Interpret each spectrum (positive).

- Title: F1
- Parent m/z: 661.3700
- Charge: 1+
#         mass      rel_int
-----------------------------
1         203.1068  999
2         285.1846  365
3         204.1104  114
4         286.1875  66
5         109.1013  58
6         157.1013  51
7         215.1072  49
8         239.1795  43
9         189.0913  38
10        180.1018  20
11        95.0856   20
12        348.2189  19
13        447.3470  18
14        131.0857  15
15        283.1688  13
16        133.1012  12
Best ion formula, uncertain: C40H53O8+. (p = 0.59). RT 4.6 min.
Fragment ions: m/z 285.1846 C19H25O2+ | m/z 239.1795 C18H23+ | m/z 215.1072 C14H15O2+ | m/z 203.1068 C13H15O2+ | m/z 157.1013 C12H13+ | m/z 109.1013 C8H13+
Possible structures for C20H26O4 [2M+H]+ (probability): 0.26 CC(C(=O)O)c1ccc2c(c1)CCC1C(C)(C(=O)O)CCCC21C | 0.74 other

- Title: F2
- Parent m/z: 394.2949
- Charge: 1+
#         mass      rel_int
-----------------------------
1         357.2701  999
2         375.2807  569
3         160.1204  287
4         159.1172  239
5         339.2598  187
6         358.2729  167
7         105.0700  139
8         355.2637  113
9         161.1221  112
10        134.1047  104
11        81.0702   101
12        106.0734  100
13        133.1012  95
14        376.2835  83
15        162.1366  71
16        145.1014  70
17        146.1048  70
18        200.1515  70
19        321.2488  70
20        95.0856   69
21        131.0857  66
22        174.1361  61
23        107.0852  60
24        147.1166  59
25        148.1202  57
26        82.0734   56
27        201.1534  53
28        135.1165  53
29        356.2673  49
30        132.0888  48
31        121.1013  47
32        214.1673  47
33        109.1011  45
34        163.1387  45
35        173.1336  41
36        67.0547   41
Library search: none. Formula: undetermined. By mass alone: 159.1172 C12H15+, 147.1166 C11H15+, 145.1014 C11H13+, 135.1165 C10H15+, 133.1012 C10H13+, 131.0857 C10H11+, 107.0852 C8H11+, 105.0700 C8H9+, 95.0856 C7H11+, 81.0702 C6H9+. RT 4.6 min.

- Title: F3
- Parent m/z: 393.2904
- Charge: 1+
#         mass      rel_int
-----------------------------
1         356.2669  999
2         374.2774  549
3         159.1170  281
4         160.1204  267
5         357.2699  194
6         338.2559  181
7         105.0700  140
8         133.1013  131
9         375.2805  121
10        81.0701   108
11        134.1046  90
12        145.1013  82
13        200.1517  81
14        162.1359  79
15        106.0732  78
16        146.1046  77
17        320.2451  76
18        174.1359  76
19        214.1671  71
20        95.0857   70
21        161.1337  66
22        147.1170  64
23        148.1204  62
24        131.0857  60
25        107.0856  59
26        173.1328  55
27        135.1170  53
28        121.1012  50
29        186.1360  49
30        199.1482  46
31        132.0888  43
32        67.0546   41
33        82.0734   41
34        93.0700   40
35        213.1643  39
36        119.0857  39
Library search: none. Formula: undetermined. By mass alone: 173.1328 C13H17+, 161.1337 C12H17+, 159.1170 C12H15+, 147.1170 C11H15+, 145.1013 C11H13+, 135.1170 C10H15+, 133.1013 C10H13+, 131.0857 C10H11+, 121.1012 C9H13+, 107.0856 C8H11+, 105.0700 C8H9+, 95.0857 C7H11+, 81.0701 C6H9+. RT 4.6 min.

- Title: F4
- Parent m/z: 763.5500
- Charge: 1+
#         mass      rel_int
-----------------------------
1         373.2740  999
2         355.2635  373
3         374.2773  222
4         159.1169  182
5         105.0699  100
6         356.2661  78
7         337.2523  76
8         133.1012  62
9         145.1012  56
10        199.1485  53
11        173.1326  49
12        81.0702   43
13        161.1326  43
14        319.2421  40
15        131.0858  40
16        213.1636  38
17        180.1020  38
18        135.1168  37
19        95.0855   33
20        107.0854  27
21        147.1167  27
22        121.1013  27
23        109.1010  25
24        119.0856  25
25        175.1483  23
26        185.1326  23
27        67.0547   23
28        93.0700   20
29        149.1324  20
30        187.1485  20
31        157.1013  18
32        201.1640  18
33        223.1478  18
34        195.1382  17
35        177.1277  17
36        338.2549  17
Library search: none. Formula: undetermined. By mass alone: 159.1169 C12H15+, 145.1012 C11H13+, 133.1012 C10H13+, 105.0699 C8H9+. RT 4.6 min.

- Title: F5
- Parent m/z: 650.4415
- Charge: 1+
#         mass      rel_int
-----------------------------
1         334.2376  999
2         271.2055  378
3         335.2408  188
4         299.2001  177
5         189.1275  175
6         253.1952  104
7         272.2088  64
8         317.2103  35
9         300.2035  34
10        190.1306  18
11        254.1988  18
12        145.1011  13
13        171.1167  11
Best ion formula, uncertain: C40H60NO6+. This ion alone may not settle the call. (p = 0.75). RT 4.6 min.
Fragment ions: m/z 334.2376 C20H32NO3+ | m/z 299.2001 C20H27O2+ | m/z 271.2055 C19H27O+ | m/z 253.1952 C19H25+ | m/z 189.1275 C13H17O+

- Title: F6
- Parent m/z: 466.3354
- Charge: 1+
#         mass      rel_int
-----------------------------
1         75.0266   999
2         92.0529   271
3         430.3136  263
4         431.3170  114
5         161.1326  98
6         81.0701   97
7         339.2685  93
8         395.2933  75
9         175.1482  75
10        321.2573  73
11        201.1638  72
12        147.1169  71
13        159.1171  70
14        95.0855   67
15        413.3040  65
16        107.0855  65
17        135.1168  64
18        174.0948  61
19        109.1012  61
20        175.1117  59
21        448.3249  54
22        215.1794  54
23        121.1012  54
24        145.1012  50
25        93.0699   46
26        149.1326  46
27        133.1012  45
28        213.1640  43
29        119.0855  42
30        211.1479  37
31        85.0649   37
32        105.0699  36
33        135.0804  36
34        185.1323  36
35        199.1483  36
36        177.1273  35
Tentatively CSCCNC(=O)CCC(C)C1CCC2C3CCC4CC(O)CCC4(C)C3CC(O)C12C or a related isomer (C27H47NO3S, [M+H]+). Likely class: Steroids and steroid derivatives. A better scan would help confirm this. (p = 0.52). RT 4.6 min.
Fragment ions: m/z 448.3249 C27H46NO2S+ (H2O lost) | m/z 430.3136 C27H44NOS+ (2 H2O lost) | m/z 339.2685 C24H35O+ (C3H13NO2S lost) | m/z 321.2573 C24H33+ (C3H15NO3S lost) | m/z 215.1794 C16H23+ | m/z 213.1640 C16H21+ | m/z 201.1638 C15H21+ | m/z 175.1482 C13H19+ | m/z 175.1117 C12H15O+ | m/z 174.0948 C8H16NOS+ | m/z 161.1326 C12H17+ | m/z 159.1171 C12H15+ | m/z 149.1326 C11H17+ | m/z 147.1169 C11H15+ | m/z 145.1012 C11H13+ | m/z 135.1168 C10H15+ | m/z 133.1012 C10H13+ | m/z 121.1012 C9H13+ | m/z 119.0855 C9H11+ | m/z 109.1012 C8H13+ | m/z 107.0855 C8H11+ | m/z 95.0855 C7H11+ | m/z 93.0699 C7H9+ | m/z 92.0529 C3H10NS+ | m/z 81.0701 C6H9+ | m/z 75.0266 C3H7S+
Possible structures for C27H47NO3S [M+H]+ (probability): 0.39 CSCCNC(=O)CCC(C)C1CCC2C3CCC4CC(O)CCC4(C)C3CC(O)C12C | 0.17 CSCCNC(=O)CCC(C)C1CCC2C3C(O)CC4CC(O)CCC4(C)C3CCC12C | 0.44 other

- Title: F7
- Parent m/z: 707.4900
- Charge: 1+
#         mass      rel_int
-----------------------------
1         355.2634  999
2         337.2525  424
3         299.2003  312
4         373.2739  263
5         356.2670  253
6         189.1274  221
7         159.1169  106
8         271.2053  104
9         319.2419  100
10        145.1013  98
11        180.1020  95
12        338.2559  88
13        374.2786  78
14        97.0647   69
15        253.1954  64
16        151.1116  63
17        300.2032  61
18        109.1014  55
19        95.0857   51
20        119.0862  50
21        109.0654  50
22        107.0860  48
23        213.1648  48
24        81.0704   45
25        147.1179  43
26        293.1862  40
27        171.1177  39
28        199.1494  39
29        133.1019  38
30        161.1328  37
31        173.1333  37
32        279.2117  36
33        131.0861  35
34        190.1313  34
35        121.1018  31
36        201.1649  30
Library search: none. Formula: undetermined. By mass alone: 159.1169 C12H15+, 145.1013 C11H13+, 119.0862 C9H11+, 109.1014 C8H13+, 95.0857 C7H11+. RT 4.6 min.

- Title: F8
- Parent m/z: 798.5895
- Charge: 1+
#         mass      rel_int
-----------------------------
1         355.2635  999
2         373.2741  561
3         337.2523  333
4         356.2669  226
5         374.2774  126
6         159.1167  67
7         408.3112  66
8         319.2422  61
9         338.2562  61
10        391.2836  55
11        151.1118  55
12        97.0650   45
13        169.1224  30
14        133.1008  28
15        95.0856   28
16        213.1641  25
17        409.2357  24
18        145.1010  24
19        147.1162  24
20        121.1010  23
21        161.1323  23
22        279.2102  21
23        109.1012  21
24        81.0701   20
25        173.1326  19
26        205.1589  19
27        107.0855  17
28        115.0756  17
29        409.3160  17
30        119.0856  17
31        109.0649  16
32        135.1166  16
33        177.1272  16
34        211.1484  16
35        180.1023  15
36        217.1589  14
Tentatively 7alpha-hydroxy-3-oxo-5beta-cholan-24-oate, CC(CCC(=O)O)C1CCC2C3C(O)CC4CC(=O)CCC4(C)C3CCC12C or a related isomer (C24H38O4, [2M+NH4]+). Likely class: Steroids and steroid derivatives. This ion alone may not settle the call. (p = 0.64). RT 4.6 min.
Fragment ions: m/z 408.3112 C24H42NO4+ | m/z 391.2836 C24H39O4+ | m/z 373.2741 C24H37O3+ | m/z 355.2635 C24H35O2+ | m/z 337.2523 C24H33O+ | m/z 319.2422 C24H31+ | m/z 159.1167 C12H15+ | m/z 151.1118 C10H15O+ | m/z 97.0650 C6H9O+

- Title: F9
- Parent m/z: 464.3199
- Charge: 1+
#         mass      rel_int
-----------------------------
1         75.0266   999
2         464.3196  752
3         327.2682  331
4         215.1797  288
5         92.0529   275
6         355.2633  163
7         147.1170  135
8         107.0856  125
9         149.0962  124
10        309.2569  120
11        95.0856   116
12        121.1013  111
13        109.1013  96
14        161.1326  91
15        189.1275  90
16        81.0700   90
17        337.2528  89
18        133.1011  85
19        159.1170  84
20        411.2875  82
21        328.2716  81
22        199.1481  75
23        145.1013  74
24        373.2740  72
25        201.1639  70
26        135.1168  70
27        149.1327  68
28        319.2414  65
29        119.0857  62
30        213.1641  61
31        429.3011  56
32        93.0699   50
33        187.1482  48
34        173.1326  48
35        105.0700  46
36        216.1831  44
C27H46NO3S+; most likely C27H45NO3S as [M+H]+. No structure assigned. (p = 0.71). RT 4.7 min.
Fragment ions: m/z 464.3196 precursor | m/z 373.2740 C24H37O3+ (C3H9NS lost) | m/z 355.2633 C24H35O2+ (C3H11NOS lost) | m/z 337.2528 C24H33O+ (C3H13NO2S lost) | m/z 327.2682 C23H35O+ (C4H11NO2S lost) | m/z 319.2414 C24H31+ (C3H15NO3S lost) | m/z 309.2569 C23H33+ (C4H13NO3S lost) | m/z 215.1797 C16H23+ | m/z 213.1641 C16H21+ | m/z 201.1639 C15H21+ | m/z 199.1481 C15H19+ | m/z 189.1275 C13H17O+ | m/z 187.1482 C14H19+ | m/z 173.1326 C13H17+ | m/z 161.1326 C12H17+ | m/z 159.1170 C12H15+ | m/z 149.1327 C11H17+ | m/z 149.0962 C10H13O+ | m/z 147.1170 C11H15+ | m/z 145.1013 C11H13+ | m/z 135.1168 C10H15+ | m/z 133.1011 C10H13+ | m/z 121.1013 C9H13+ | m/z 119.0857 C9H11+ | m/z 109.1013 C8H13+ | m/z 107.0856 C8H11+ | m/z 105.0700 C8H9+ | m/z 95.0856 C7H11+ | m/z 93.0699 C7H9+ | m/z 92.0529 C3H10NS+ | m/z 81.0700 C6H9+ | m/z 75.0266 C3H7S+
Possible structures for C27H45NO3S [M+H]+ (probability): 0.12 CSCCNC(=O)CCC(C)C1CCC2C3CCC4CC(O)CCC4(C)C3CC(=O)C12C (in silico) | 0.88 other

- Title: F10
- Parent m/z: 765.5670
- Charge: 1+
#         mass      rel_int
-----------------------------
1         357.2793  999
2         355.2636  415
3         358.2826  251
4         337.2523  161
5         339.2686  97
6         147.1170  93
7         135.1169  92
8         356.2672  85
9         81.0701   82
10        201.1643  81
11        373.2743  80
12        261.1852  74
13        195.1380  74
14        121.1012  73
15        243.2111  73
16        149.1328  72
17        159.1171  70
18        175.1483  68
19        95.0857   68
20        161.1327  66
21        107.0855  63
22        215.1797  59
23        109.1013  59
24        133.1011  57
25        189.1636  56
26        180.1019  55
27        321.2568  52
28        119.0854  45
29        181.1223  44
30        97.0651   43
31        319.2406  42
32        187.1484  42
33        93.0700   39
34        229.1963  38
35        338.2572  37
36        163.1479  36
C48H77O7+; most likely C48H76O7 as [M+H]+. No structure assigned. (p = 0.72). RT 4.7 min.
Fragment ions: m/z 373.2743 C24H37O3+ | m/z 357.2793 C24H37O2+ | m/z 355.2636 C24H35O2+ | m/z 339.2686 C24H35O+ | m/z 337.2523 C24H33O+ | m/z 321.2568 C24H33+ | m/z 319.2406 C24H31+ | m/z 261.1852 C17H25O2+ | m/z 243.2111 C18H27+ | m/z 215.1797 C16H23+ | m/z 201.1643 C15H21+ | m/z 195.1380 C12H19O2+ | m/z 189.1636 C14H21+ | m/z 187.1484 C14H19+ | m/z 181.1223 C11H17O2+ | m/z 175.1483 C13H19+ | m/z 161.1327 C12H17+ | m/z 159.1171 C12H15+ | m/z 149.1328 C11H17+ | m/z 147.1170 C11H15+ | m/z 135.1169 C10H15+ | m/z 133.1011 C10H13+ | m/z 121.1012 C9H13+ | m/z 119.0854 C9H11+ | m/z 109.1013 C8H13+ | m/z 107.0855 C8H11+ | m/z 97.0651 C6H9O+ | m/z 95.0857 C7H11+ | m/z 81.0701 C6H9+
Possible structures (probability): 0.26 CC(CCC(=O)OC1CCC2(C)C(C1)CC(O)C1C2CCC2(C)C(C(C)CCC(=O)O)CCC12)C1CCC2C3C(=O)CC4CC(O)CCC4(C)C3CCC12C as [M+H]+ | 0.09 CC(CCC(=O)O)C1CCC2C3C(O)CC4CC(OC(=O)CCC(C)C5CCC6C7C(O)CC8CC(O)CCC8(C)C7CC(O)C56C)CCC4(C)C3CCC12C as [M+H-H2O]+ | 0.04 CC(CCC(=O)OC1CCC2(C)C(CCC3C2CC(O)C2(C)C(C(C)CCC(=O)O)CCC32)C1)C1CCC2C3CCC4CC(O)CCC4(C)C3CC(=O)C12C as [M+H]+ | 0.03 CC(CCC(=O)O)C1CCC2C3C(O)CC4CC(OC(=O)CCC(C)C5CCC6C7CCC8CC(O)CCC8(C)C7CC(=O)C56C)CCC4(C)C3CCC12C as [M+H]+ (in silico) | 0.58 other

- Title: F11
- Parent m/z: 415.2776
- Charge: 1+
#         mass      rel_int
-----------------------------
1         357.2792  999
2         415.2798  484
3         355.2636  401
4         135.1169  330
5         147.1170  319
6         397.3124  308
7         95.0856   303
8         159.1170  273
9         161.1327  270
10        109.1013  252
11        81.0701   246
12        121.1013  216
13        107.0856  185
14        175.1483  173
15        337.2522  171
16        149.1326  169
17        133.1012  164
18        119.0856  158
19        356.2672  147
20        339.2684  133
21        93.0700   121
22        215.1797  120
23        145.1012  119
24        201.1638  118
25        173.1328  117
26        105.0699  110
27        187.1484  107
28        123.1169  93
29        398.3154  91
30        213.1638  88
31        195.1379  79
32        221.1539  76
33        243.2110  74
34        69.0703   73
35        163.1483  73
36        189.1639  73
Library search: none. Formula: undetermined. By mass alone: 173.1328 C13H17+, 163.1483 C12H19+, 161.1327 C12H17+, 159.1170 C12H15+, 149.1326 C11H17+, 147.1170 C11H15+, 145.1012 C11H13+, 135.1169 C10H15+, 133.1012 C10H13+, 123.1169 C9H15+, 121.1013 C9H13+, 119.0856 C9H11+, 109.1013 C8H13+, 107.0856 C8H11+, 105.0699 C8H9+, 95.0856 C7H11+, 93.0700 C7H9+, 81.0701 C6H9+, 69.0703 C5H9+. RT 4.7 min.

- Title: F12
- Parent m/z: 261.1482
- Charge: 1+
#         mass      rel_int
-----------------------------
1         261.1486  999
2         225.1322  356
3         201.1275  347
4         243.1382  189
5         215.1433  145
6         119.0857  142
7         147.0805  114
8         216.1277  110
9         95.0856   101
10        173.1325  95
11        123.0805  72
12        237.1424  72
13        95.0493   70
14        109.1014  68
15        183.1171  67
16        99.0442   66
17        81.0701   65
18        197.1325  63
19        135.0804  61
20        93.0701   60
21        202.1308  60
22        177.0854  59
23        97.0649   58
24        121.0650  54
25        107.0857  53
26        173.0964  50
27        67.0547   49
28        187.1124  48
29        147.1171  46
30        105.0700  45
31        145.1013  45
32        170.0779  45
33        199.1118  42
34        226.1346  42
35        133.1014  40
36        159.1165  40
C16H21O3+; most likely C16H20O3 as [M+H]+. No structure assigned. (p = 0.80). RT 4.7 min.
Fragment ions: m/z 261.1486 precursor | m/z 243.1382 C16H19O2+ (H2O lost) | m/z 215.1433 C15H19O+ (CH2O2 lost) | m/z 201.1275 C14H17O+ (C2H4O2 lost) | m/z 199.1118 C14H15O+ (C2H6O2 lost) | m/z 197.1325 C15H17+ (CH2O2 + H2O lost) | m/z 187.1124 C13H15O+ (C3H6O2 lost) | m/z 183.1171 C14H15+ (C2H6O3 lost) | m/z 173.1325 C13H17+ (C3H4O3 lost) | m/z 173.0964 C12H13O+ (C4H8O2 lost) | m/z 159.1165 C12H15+ (C4H6O3 lost) | m/z 147.1171 C11H15+ (C5H6O3 lost) | m/z 147.0805 C10H11O+ (C6H10O2 lost) | m/z 145.1013 C11H13+ (C5H8O3 lost) | m/z 135.0804 C9H11O+ (C7H10O2 lost) | m/z 133.1014 C10H13+ (C6H8O3 lost) | m/z 123.0805 C8H11O+ (C8H10O2 lost) | m/z 121.0650 C8H9O+ (C8H12O2 lost) | m/z 119.0857 C9H11+ (C7H10O3 lost) | m/z 109.1014 C8H13+ (C8H8O3 lost) | m/z 107.0857 C8H11+ (C8H10O3 lost) | m/z 105.0700 C8H9+ (C8H12O3 lost) | m/z 99.0442 C5H7O2+ (C11H14O lost) | m/z 97.0649 C6H9O+ (C10H12O2 lost) | m/z 95.0856 C7H11+ (C9H10O3 lost) | m/z 95.0493 C6H7O+ (C10H14O2 lost) | m/z 93.0701 C7H9+ (C9H12O3 lost) | m/z 81.0701 C6H9+ (C10H12O3 lost) | m/z 67.0547 C5H7+ (C11H14O3 lost)

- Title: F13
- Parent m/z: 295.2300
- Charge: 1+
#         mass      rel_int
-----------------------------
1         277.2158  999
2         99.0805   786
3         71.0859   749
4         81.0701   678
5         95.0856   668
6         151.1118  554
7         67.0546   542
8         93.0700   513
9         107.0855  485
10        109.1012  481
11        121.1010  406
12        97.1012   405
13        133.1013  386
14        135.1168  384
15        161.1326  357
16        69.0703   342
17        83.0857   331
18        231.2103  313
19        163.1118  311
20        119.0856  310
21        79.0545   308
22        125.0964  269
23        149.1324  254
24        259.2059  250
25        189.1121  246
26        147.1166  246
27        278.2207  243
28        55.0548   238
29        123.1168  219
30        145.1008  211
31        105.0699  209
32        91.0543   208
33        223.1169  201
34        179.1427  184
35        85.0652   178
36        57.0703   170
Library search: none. Formula: undetermined. By mass alone: 95.0856 C7H11+, 93.0700 C7H9+, 91.0543 C7H7+, 83.0857 C6H11+, 81.0701 C6H9+, 79.0545 C6H7+, 71.0859 C5H11+, 69.0703 C5H9+, 67.0546 C5H7+, 57.0703 C4H9+, 55.0548 C4H7+. Often a marker: 91.0543 (benzyl or tropylium); isomers are possible. RT 4.7 min.

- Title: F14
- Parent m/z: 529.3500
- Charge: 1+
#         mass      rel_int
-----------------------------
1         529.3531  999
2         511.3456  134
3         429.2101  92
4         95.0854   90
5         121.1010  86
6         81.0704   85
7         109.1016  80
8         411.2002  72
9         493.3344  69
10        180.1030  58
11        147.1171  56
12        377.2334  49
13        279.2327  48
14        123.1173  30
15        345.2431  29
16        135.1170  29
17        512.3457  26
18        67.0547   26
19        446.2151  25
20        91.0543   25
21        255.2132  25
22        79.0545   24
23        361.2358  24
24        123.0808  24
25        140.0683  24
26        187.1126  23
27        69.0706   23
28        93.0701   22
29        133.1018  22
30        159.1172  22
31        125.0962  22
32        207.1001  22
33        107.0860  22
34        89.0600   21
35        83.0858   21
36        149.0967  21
C30H50NaO6+; most likely C30H50O6 as [M+Na]+. No structure assigned. (p = 0.79). RT 4.7 min.
Fragment ions: m/z 529.3531 precursor | m/z 512.3457 C30H49NaO5+• | m/z 377.2334 C22H33O5+ (C8H17NaO lost) | m/z 345.2431 C22H33O3+ (C8H17NaO3 lost) | m/z 279.2327 C18H31O2+ | m/z 207.1001 C10H16NaO3+ | m/z 187.1126 C13H15O+ | m/z 159.1172 C12H15+ | m/z 149.0967 C10H13O+ | m/z 147.1171 C11H15+ | m/z 135.1170 C10H15+ | m/z 133.1018 C10H13+ | m/z 125.0962 C8H13O+ | m/z 123.1173 C9H15+ | m/z 123.0808 C8H11O+ | m/z 121.1010 C9H13+ | m/z 109.1016 C8H13+ | m/z 107.0860 C8H11+ | m/z 95.0854 C7H11+ | m/z 93.0701 C7H9+ | m/z 91.0543 C7H7+ | m/z 83.0858 C6H11+ | m/z 81.0704 C6H9+ | m/z 79.0545 C6H7+ | m/z 69.0706 C5H9+ | m/z 67.0547 C5H7+

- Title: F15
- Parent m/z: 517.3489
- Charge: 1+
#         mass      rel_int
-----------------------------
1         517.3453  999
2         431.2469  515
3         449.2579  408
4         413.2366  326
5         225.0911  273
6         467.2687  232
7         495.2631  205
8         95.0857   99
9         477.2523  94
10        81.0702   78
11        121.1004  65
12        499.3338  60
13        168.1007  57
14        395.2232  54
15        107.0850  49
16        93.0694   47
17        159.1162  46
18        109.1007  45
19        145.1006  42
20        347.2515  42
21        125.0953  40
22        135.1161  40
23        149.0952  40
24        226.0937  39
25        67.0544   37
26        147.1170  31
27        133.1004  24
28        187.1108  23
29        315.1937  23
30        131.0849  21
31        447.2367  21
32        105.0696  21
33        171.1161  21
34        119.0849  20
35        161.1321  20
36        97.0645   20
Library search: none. Formula: undetermined. By mass alone: 147.1170 C11H15+, 109.1007 C8H13+, 95.0857 C7H11+, 93.0694 C7H9+, 81.0702 C6H9+, 67.0544 C5H7+. RT 4.7 min.

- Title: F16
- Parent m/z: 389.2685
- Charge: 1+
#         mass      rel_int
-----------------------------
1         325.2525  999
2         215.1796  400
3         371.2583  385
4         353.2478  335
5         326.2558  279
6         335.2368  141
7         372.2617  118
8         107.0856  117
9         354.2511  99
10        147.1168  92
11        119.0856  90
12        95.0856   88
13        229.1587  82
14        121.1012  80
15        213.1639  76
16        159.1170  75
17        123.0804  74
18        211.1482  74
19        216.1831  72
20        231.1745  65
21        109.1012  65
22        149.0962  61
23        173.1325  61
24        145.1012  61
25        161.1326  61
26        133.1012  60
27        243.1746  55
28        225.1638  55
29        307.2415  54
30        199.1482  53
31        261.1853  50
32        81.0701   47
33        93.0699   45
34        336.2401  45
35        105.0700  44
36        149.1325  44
Tentatively 3,12-Diketocholanic acid, CC(CCC(=O)O)C1CCC2C3CCC4CC(=O)CCC4(C)C3CC(=O)C12C or a related isomer (C24H36O4, [M+H]+). Likely class: Steroids and steroid derivatives. (p = 0.52). RT 4.7 min.
Fragment ions: m/z 371.2583 C24H35O3+ (H2O lost) | m/z 353.2478 C24H33O2+ (2 H2O lost) | m/z 335.2368 C24H31O+ (3 H2O lost) | m/z 325.2525 C23H33O+ (CH2O2 + H2O lost) | m/z 307.2415 C23H31+ (CH6O4 lost) | m/z 261.1853 C17H25O2+ (C7H12O2 lost) | m/z 243.1746 C17H23O+ (C7H14O3 lost) | m/z 231.1745 C16H23O+ (C8H14O3 lost) | m/z 229.1587 C16H21O+ (C8H16O3 lost) | m/z 225.1638 C17H21+ (C7H16O4 lost) | m/z 215.1796 C16H23+ (C8H14O4 lost) | m/z 213.1639 C16H21+ (C8H16O4 lost) | m/z 211.1482 C16H19+ (C8H18O4 lost) | m/z 199.1482 C15H19+ (C9H18O4 lost) | m/z 173.1325 C13H17+ | m/z 161.1326 C12H17+ | m/z 159.1170 C12H15+ | m/z 149.1325 C11H17+ | m/z 149.0962 C10H13O+ | m/z 147.1168 C11H15+ | m/z 145.1012 C11H13+ | m/z 133.1012 C10H13+ | m/z 123.0804 C8H11O+ | m/z 121.1012 C9H13+ | m/z 119.0856 C9H11+ | m/z 109.1012 C8H13+ | m/z 107.0856 C8H11+ | m/z 105.0700 C8H9+ | m/z 95.0856 C7H11+ | m/z 93.0699 C7H9+ | m/z 81.0701 C6H9+
Possible structures for C24H36O4 [M+H]+ (probability): 0.40 3,12-Diketocholanic acid, CC(CCC(=O)O)C1CCC2C3CCC4CC(=O)CCC4(C)C3CC(=O)C12C | 0.04 7,12-Dioxo-5beta-cholan-24-oic acid, CC(CCC(=O)O)C1CCC2C3C(=O)CC4CCCCC4(C)C3CC(=O)C12C | 0.56 other

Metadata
Species: Rattus norvegicus
Mass spectrometer: Q Exactive
Study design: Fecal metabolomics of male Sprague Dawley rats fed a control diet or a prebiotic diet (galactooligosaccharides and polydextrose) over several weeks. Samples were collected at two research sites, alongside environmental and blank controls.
Material: feces
Project: ONR RatStudy
Tags: Sleep Deprivation
Repository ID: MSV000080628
